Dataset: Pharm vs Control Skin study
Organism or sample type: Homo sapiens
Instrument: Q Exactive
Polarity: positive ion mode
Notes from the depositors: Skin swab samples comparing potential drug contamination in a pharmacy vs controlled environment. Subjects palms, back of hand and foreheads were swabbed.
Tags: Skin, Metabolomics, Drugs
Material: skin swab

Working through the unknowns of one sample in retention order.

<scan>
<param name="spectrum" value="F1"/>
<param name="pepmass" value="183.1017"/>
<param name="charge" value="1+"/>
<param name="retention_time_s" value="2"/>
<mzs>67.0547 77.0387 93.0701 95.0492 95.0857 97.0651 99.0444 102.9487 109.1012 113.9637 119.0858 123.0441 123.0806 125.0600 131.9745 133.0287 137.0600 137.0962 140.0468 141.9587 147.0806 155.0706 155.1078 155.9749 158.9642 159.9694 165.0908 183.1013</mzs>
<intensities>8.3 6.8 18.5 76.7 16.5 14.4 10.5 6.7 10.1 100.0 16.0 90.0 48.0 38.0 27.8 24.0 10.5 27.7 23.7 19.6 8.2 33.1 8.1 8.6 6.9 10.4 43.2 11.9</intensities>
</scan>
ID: Ion C10H15O3+, likely [M+H]+ of C10H14O3; structure open.
Assigned peaks: 67.0547 C5H7+ (loss of C5H8O3); 77.0387 C6H5+ (loss of C4H10O3); 93.0701 C7H9+ (loss of C3H6O3); 95.0492 C6H7O+ (loss of C4H8O2); 95.0857 C7H11+ (loss of C3H4O3); 97.0651 C6H9O+ (loss of C4H6O2); 99.0444 C5H7O2+ (loss of C5H8O); 109.1012 C8H13+ (loss of C2H2O3); 119.0858 C9H11+ (loss of CH2O2 + H2O); 123.0441 C7H7O2+ (loss of C3H8O); 123.0806 C8H11O+ (loss of C2H4O2); 125.0600 C7H9O2+ (loss of C3H6O); 137.0600 C8H9O2+ (loss of C2H6O); 137.0962 C9H13O+ (loss of CH2O2); 140.0468 C7H8O3+•; 147.0806 C10H11O+ (loss of 2 H2O); 155.0706 C8H11O3+ (loss of C2H4); 155.1078 C9H15O2+ (loss of CO); 165.0908 C10H13O2+ (loss of H2O); 183.1013 precursor

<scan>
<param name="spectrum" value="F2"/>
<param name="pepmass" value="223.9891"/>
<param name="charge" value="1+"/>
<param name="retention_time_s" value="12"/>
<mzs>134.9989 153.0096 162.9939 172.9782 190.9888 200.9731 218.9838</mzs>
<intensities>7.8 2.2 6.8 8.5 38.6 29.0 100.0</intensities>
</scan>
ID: Reads as metal adduct ion.

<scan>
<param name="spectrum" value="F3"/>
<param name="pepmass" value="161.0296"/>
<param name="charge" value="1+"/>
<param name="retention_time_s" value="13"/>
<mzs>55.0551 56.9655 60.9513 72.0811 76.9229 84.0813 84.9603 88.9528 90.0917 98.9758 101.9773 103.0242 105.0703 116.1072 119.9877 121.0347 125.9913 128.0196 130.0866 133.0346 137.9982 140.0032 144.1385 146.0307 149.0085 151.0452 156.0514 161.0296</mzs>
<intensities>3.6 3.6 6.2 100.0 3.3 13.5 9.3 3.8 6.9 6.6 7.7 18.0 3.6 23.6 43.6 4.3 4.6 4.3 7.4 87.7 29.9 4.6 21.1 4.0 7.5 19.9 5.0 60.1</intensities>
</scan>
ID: Probably not a sample metabolite as such: magnesium adduct ion, MgC4H9O5+. This scan alone may not settle the call.

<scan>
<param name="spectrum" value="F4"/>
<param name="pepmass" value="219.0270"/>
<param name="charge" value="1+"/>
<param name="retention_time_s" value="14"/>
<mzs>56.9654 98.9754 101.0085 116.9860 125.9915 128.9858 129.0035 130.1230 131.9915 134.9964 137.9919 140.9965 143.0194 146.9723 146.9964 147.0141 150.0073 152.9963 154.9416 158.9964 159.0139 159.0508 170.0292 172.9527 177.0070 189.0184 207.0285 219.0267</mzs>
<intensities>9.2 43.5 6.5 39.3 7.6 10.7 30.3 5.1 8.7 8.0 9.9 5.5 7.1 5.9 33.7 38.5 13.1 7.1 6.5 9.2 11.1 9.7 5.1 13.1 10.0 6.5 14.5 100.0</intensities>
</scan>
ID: Formula: undetermined. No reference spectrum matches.

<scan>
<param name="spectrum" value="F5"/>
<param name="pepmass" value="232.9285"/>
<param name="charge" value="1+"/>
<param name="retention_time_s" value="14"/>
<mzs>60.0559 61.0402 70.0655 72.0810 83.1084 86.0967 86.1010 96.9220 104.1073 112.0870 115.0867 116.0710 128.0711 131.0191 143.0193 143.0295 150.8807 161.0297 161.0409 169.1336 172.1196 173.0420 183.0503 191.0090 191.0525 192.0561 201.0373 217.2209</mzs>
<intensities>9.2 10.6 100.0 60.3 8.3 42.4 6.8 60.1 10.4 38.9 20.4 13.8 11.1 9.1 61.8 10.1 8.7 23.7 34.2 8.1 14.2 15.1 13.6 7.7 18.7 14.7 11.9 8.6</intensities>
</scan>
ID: Reads as inorganic or metal-containing ion. This scan alone may not settle the call.

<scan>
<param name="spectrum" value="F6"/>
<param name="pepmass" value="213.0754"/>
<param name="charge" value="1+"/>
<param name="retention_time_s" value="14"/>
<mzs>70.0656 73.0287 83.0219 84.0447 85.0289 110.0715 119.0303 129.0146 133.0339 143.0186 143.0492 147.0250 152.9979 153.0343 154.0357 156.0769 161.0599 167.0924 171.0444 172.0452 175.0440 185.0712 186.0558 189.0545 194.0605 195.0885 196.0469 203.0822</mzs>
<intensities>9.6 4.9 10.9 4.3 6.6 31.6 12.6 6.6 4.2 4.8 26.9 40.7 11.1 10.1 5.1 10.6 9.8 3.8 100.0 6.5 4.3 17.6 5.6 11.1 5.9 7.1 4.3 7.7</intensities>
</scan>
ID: By mass alone: 156.0769 C6H10N3O2+, 110.0715 C5H8N3+, 85.0289 C4H5O2+, 70.0656 C4H8N+. Commonly read as 110.0715 (histidine immonium), though other structures fit. Formula: undetermined. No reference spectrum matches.

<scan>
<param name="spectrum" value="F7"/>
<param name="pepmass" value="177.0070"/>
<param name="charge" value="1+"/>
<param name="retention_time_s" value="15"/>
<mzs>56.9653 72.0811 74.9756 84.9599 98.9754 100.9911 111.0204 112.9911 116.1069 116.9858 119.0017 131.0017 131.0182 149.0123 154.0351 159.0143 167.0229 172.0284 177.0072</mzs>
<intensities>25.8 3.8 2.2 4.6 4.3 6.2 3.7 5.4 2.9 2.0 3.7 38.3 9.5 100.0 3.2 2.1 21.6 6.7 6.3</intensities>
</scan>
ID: Probably not a sample metabolite as such: calcium adduct ion, CaC4H9O5+.

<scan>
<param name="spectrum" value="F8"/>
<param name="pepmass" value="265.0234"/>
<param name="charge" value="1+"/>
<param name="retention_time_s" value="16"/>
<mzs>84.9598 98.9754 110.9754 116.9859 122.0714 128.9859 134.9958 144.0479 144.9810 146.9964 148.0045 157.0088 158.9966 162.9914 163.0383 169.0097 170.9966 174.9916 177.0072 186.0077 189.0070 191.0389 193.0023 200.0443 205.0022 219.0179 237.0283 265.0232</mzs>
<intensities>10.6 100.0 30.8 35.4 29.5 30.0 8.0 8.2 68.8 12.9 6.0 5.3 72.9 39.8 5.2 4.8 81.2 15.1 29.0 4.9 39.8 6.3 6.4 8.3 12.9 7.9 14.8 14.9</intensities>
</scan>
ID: Probably not a sample metabolite as such: calcium adduct ion, CaC7H13O8+.
